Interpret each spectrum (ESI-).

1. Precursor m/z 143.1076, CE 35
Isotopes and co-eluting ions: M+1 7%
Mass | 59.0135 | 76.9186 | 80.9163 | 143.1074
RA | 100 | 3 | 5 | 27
assignment | C2H3O2- | - | - | C8H15O2- precursor
Interpretation: Likely formula C8H16O2 ([M-H]-, ion C8H15O2-). RT = 17.7 min.
Ranked candidates for C8H16O2 [M-H]-: Hexyl acetate, CCCCCCOC(C)=O, p=0.25; other, p=0.75

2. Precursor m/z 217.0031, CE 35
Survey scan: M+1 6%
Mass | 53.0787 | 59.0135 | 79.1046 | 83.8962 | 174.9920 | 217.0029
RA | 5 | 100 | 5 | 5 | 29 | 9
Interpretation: Mass differences fit C2H2O to 174.9920. Formula candidates: C4H11O6P2- (69% of fragment height). RT = 17.6 min

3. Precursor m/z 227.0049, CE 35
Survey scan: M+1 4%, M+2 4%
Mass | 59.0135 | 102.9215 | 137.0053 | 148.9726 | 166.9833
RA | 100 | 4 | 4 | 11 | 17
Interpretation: Mass differences fit C2H4O2 to 166.9833. Formula candidates: C6H11O5S2- (81% of fragment height). RT = 17.6 min

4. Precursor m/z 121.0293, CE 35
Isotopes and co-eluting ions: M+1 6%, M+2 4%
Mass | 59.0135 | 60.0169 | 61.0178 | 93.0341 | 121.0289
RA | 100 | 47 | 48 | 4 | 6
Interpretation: Likely formula C7H6O2 ([M-H]-, ion C7H5O2-). RT = 17.6 min

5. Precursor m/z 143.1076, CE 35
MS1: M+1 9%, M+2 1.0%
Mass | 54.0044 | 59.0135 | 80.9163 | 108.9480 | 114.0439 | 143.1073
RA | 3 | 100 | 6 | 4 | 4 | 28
assignment | - | C2H3O2- | - | - | - | C8H15O2- precursor
Interpretation: Likely formula C8H16O2 ([M-H]-, ion C8H15O2-). RT = 17.5 min.
Ranked candidates for C8H16O2 [M-H]-: Hexyl acetate, CCCCCCOC(C)=O, p=0.15; octanoate, CCCCCCCC(=O)O, p=0.10; other, p=0.75

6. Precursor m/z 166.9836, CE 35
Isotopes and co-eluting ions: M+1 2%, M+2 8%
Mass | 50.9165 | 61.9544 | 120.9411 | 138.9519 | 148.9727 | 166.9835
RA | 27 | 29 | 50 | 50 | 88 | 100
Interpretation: Reads as inorganic or metal-containing ion. RT = 17.6 min

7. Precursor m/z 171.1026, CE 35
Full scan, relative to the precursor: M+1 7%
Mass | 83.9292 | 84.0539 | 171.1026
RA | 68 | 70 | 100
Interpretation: Tentative composition C9H15O3-. This scan alone may not settle the call. RT = 17.6 min

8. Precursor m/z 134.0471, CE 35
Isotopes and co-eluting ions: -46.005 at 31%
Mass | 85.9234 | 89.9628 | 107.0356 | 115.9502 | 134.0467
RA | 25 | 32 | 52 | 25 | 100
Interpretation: Tentative composition C5H4N5-. RT = 17.7 min

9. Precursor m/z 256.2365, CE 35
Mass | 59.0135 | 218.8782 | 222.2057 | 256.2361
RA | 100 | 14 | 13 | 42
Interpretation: Likely formula C16H32O2 ([M-H]-, ion C16H31O2-). Likely class: Fatty Acyls. What was isolated is the M+1 isotope of that ion. RT = 17.7 min

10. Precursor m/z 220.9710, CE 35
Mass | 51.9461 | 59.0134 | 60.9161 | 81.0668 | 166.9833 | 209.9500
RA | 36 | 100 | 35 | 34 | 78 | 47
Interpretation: Reads as inorganic or metal-containing ion. RT = 17.6 min

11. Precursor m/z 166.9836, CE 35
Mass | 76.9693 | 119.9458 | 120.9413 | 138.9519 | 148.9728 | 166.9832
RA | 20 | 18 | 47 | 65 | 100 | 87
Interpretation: Reads as inorganic or metal-containing ion. RT = 17.7 min

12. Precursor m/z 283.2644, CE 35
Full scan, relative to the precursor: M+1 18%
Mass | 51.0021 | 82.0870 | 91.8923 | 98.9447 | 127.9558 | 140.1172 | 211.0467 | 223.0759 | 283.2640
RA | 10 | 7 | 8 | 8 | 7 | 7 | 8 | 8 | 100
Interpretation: Tentative composition C18H35O2-. RT = 17.6 min

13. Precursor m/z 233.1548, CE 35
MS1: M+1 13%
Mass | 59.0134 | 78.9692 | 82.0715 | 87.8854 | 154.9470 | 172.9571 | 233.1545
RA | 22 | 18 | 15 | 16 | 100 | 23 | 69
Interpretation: Tentative composition C15H21O2-. This scan alone may not settle the call. Some main peaks are unassigned, so the spectrum may be mixed. RT = 17.5 min

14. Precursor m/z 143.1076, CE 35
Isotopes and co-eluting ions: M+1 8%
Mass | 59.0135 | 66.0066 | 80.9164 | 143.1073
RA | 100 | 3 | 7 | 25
assignment | C2H3O2- | - | - | C8H15O2- precursor
Interpretation: Likely formula C8H16O2 ([M-H]-, ion C8H15O2-). RT = 17.6 min.
Ranked candidates for C8H16O2 [M-H]-: Hexyl acetate, CCCCCCOC(C)=O, p=0.25; other, p=0.75

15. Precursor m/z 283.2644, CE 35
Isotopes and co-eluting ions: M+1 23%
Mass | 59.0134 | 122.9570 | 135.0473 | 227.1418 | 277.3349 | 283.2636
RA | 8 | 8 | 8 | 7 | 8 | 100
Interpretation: Tentative composition C18H35O2-. RT = 17.7 min

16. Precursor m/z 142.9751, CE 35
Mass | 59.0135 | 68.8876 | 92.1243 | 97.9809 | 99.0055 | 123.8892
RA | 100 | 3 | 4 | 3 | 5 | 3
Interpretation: Tentative composition C2H4ClO5-. Another ion of the same compound would help confirm this. The spectrum may be mixed. RT = 17.7 min

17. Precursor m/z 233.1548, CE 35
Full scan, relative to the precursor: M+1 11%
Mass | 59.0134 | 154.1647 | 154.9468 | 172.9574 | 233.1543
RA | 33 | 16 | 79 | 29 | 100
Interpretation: Tentative composition C15H21O2-. This scan alone may not settle the call. RT = 17.6 min

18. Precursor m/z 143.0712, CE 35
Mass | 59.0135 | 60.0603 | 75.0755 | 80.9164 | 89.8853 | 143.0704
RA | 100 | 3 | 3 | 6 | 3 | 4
assignment | C2H3O2- | - | - | - | - | C7H11O3- precursor
Interpretation: Likely formula C7H12O3 ([M-H]-, ion C7H11O3-). The spectrum may be mixed. RT = 17.6 min

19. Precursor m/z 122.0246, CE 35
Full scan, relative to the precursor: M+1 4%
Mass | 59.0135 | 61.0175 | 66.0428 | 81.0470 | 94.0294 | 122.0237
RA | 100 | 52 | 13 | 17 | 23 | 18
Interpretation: Ion formula C6H4NO2-; adduct and structure open. RT = 17.7 min

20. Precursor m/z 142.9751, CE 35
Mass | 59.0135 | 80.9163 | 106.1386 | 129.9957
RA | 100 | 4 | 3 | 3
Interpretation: Tentative composition C2H4ClO5-. Another ion of the same compound would help confirm this. The spectrum may be mixed. RT = 17.6 min

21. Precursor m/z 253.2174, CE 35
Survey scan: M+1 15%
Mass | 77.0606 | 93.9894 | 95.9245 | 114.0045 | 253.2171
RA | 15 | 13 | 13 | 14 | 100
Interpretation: Tentative composition C16H29O2-. RT = 17.5 min

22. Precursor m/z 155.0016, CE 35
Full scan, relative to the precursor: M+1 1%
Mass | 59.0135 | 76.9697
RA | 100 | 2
assignment | C2H3O2- | -
Interpretation: Tentative composition C3H7O5S-. The call may need more than this one scan. RT = 17.7 min.
Ranked candidates for C3H8O5S [M-H]-: LLQ, O=S(=O)(O)CC(O)CO, p=0.45; 2,2-dihydroxypropane-1-sulfonic acid, CC(O)(O)CS(=O)(=O)O, p=0.03; other, p=0.52

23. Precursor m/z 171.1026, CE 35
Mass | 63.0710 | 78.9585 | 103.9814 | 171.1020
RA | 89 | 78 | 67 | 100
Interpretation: Tentative composition C9H15O3-. Some main peaks are unassigned, so the spectrum may be mixed. The spectrum may be mixed. RT = 17.6 min

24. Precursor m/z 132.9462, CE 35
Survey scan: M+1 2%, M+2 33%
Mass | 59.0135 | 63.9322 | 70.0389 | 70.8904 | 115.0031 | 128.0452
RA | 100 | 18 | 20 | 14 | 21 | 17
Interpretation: No confident match or formula. RT = 17.7 min

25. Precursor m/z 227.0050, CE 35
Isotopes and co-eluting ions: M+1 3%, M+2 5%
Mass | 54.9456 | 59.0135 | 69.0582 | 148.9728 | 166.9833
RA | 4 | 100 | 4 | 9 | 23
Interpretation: Mass differences fit C2H4O2 to 166.9833. Formula candidates: C6H11O5S2- (82% of fragment height). RT = 17.7 min

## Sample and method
Source: Vibrio cholerae
Mass spectrometer: Thermo Fusion Orbitrap
Study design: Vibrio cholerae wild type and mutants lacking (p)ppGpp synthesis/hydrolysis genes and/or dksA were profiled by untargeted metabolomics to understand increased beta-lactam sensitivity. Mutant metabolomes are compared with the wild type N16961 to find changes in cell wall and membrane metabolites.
Material: bacterial cells
Strain: N16961 background
Method: hilic neg
Sample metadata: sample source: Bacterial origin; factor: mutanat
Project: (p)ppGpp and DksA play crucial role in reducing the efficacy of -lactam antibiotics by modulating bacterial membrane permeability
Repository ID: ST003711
